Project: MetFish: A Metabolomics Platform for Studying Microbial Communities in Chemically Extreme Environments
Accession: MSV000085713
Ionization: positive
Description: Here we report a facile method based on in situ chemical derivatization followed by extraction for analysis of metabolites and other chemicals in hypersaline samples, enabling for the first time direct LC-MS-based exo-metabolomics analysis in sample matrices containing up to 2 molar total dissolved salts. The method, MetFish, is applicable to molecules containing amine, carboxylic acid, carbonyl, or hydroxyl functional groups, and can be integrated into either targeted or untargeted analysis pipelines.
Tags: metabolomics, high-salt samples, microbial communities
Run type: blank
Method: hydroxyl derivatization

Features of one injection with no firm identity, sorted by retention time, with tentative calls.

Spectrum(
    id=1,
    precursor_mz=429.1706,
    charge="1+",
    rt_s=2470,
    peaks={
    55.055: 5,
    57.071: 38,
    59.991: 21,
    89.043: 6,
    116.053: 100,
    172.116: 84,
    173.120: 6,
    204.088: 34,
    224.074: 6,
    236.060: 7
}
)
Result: Tentative formulas, best first: C19H29N2O7S+ (89% of fragment height). Fragments with one fitting formula: 57.071 C4H9+, 55.055 C4H7+.

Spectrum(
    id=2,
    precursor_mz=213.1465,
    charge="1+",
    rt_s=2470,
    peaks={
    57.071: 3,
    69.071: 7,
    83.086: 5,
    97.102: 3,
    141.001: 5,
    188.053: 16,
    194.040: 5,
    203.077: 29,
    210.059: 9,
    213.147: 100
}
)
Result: Fragments with one fitting formula: 57.071 C4H9+.

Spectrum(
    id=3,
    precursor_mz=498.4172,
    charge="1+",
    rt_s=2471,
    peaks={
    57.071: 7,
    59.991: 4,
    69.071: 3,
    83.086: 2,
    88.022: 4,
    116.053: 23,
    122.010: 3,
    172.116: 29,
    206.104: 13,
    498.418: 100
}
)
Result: Fragments with one fitting formula: 83.086 C6H11+, 69.071 C5H9+, 57.071 C4H9+.

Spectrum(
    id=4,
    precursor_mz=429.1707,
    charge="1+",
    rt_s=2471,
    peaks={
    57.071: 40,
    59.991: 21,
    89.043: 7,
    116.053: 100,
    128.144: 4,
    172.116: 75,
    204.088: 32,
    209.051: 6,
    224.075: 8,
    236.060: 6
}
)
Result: Fragments with one fitting formula: 57.071 C4H9+.

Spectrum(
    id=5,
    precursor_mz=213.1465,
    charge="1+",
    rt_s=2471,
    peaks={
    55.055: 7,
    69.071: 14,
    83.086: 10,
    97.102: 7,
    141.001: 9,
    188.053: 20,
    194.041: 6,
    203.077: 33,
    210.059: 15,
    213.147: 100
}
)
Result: Not annotated.

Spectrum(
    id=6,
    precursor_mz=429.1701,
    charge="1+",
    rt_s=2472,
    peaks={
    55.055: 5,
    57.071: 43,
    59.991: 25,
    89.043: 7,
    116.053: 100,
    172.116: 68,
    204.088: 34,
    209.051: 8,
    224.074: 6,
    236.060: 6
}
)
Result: Tentative formulas, best first: C19H29N2O7S+ (96% of fragment height). Fragments with one fitting formula: 57.071 C4H9+, 55.055 C4H7+.

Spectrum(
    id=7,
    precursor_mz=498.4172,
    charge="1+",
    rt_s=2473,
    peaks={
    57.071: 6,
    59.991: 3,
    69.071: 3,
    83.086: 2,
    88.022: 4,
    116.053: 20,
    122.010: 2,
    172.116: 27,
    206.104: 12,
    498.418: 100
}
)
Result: Tentative formulas, best first: C30H60NS2+ (96% of fragment height). Fragments with one fitting formula: 83.086 C6H11+, 69.071 C5H9+, 57.071 C4H9+.

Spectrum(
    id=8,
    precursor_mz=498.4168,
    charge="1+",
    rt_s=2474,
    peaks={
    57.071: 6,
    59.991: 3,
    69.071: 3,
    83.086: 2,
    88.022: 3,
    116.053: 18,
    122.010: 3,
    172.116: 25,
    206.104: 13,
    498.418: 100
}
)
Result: Tentative formulas, best first: C30H60NS2+ (96% of fragment height). Fragments with one fitting formula: 83.086 C6H11+, 69.071 C5H9+, 57.071 C4H9+.
